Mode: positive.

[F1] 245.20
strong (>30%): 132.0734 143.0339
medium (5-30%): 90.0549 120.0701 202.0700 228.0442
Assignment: Reads as inorganic or metal-containing ion. This scan alone may not settle the call. (p = 0.78). tR 1.1 min.

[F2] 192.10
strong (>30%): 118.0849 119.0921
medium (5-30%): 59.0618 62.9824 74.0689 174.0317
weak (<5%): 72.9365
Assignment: Reads as inorganic or metal-containing ion. This scan alone may not settle the call. (p = 0.78). tR 1.1 min.

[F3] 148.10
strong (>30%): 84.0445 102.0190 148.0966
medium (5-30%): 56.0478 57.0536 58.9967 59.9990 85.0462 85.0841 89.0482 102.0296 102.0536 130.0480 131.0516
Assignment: Reads as inorganic or metal-containing ion. This scan alone may not settle the call. (p = 0.78). tR 1.1 min.

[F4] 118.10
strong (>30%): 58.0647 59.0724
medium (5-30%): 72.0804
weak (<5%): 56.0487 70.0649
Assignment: No annotation. tR 1.1 min.

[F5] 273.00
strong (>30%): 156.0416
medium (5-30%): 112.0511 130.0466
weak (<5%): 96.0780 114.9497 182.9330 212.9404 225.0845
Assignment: Reads as inorganic or metal-containing ion. This scan alone may not settle the call. (p = 0.78). tR 1.1 min.

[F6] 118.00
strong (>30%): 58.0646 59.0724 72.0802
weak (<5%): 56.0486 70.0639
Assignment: Reads as inorganic or metal-containing ion. This scan alone may not settle the call. (p = 0.78). tR 1.1 min.

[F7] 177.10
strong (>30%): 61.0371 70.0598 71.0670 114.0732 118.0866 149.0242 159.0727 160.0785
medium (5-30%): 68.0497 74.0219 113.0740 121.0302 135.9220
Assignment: Reads as inorganic or metal-containing ion. This scan alone may not settle the call. (p = 0.78). tR 1.1 min.

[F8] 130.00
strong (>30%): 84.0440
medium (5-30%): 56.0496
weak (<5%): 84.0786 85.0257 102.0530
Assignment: Reads as inorganic or metal-containing ion. This scan alone may not settle the call. (p = 0.78). tR 1.1 min.

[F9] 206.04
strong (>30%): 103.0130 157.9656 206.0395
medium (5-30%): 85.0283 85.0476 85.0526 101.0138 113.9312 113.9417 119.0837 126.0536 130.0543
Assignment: Reads as inorganic or metal-containing ion. This scan alone may not settle the call. (p = 0.78). tR 1.1 min.

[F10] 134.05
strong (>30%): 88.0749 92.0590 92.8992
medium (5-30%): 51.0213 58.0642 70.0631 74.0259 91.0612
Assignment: Reads as inorganic or metal-containing ion. This scan alone may not settle the call. (p = 0.78). tR 1.1 min.

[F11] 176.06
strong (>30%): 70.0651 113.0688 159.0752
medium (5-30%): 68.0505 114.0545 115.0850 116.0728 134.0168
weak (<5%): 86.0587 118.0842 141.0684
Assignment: Reads as inorganic or metal-containing ion. This scan alone may not settle the call. (p = 0.78). tR 1.1 min.

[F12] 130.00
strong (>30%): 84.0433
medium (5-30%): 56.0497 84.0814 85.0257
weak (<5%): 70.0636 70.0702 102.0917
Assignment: Reads as inorganic or metal-containing ion. This scan alone may not settle the call. (p = 0.78). tR 1.2 min.

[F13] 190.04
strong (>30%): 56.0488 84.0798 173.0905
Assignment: Reads as inorganic or metal-containing ion. This scan alone may not settle the call. (p = 0.78). tR 1.1 min.

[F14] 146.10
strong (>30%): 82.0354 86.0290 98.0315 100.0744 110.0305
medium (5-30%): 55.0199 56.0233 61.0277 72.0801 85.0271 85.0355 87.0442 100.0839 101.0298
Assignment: Reads as inorganic or metal-containing ion. This scan alone may not settle the call. (p = 0.78). tR 1.1 min.

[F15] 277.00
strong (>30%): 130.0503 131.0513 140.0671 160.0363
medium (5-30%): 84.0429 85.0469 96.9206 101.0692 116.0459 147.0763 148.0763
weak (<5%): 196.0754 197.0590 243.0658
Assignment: Reads as inorganic or metal-containing ion. This scan alone may not settle the call. (p = 0.78). tR 1.2 min.

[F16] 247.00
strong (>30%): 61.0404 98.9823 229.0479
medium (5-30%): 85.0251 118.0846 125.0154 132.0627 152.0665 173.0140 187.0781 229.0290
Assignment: Reads as inorganic or metal-containing ion. This scan alone may not settle the call. (p = 0.78). tR 1.1 min.

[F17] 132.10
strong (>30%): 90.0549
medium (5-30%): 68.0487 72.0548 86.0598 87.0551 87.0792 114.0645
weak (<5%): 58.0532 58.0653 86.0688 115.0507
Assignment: By mass alone: 90.0549 C3H8NO2+, 87.0551 C3H7N2O+, 86.0598 C4H8NO+. tR 1.1 min.

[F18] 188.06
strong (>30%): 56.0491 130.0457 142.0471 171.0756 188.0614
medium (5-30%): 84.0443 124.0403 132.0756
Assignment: Reads as inorganic or metal-containing ion. This scan alone may not settle the call. (p = 0.78). tR 1.1 min.

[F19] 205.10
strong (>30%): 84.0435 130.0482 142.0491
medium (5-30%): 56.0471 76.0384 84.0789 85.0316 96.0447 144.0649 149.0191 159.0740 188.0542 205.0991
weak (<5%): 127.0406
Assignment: Reads as inorganic or metal-containing ion. This scan alone may not settle the call. (p = 0.78). tR 1.1 min.

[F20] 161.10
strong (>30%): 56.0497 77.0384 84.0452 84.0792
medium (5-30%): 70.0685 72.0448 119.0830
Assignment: Reads as inorganic or metal-containing ion. This scan alone may not settle the call. (p = 0.78). tR 1.1 min.

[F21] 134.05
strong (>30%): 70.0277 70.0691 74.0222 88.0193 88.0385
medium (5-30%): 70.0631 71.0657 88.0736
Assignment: Reads as inorganic or metal-containing ion. This scan alone may not settle the call. (p = 0.78). tR 1.1 min.

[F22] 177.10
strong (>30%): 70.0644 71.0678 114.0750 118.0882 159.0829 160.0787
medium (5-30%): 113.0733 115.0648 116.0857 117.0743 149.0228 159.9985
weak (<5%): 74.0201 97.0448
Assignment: Reads as inorganic or metal-containing ion. This scan alone may not settle the call. (p = 0.78). tR 1.1 min.

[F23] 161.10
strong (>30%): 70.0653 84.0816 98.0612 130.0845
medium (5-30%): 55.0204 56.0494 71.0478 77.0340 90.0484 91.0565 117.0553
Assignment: Reads as inorganic or metal-containing ion. This scan alone may not settle the call. (p = 0.78). tR 1.1 min.

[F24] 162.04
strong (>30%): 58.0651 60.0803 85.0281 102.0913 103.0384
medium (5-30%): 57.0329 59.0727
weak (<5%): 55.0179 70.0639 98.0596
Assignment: By mass alone: 85.0281 C4H5O2+, 58.0651 C3H8N+. tR 1.1 min.

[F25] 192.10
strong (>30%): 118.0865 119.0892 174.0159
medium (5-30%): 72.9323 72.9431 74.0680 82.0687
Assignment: Reads as inorganic or metal-containing ion. This scan alone may not settle the call. (p = 0.78). tR 1.1 min.

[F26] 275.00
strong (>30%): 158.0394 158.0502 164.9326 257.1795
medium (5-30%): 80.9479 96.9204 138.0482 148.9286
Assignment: Reads as inorganic or metal-containing ion. This scan alone may not settle the call. (p = 0.78). tR 1.1 min.

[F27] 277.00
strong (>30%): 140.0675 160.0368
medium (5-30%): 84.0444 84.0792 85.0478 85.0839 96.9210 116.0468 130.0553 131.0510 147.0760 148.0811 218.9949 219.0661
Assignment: Reads as inorganic or metal-containing ion. This scan alone may not settle the call. (p = 0.78). tR 1.1 min.

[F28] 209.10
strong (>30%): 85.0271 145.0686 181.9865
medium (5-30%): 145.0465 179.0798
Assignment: Reads as inorganic or metal-containing ion. This scan alone may not settle the call. (p = 0.78). tR 1.1 min.

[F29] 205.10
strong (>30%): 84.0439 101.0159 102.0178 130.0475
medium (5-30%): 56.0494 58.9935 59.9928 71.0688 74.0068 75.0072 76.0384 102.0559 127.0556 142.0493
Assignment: Reads as inorganic or metal-containing ion. This scan alone may not settle the call. (p = 0.78). tR 1.1 min.

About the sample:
Species: Mus musculus
Instrument: ABI Sciex 5600 TripleTOF
Preparation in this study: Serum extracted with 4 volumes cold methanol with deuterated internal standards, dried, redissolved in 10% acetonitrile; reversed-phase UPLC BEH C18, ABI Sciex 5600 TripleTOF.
Sample metadata: genotype: Ahr heterozygous (Ahr+/-); material: serum; treatment: none (chow diet); chromatography: Reversed phase; ACQUITY UPLC BEH C18 (100 x 2.1mm,1.7um)
Project: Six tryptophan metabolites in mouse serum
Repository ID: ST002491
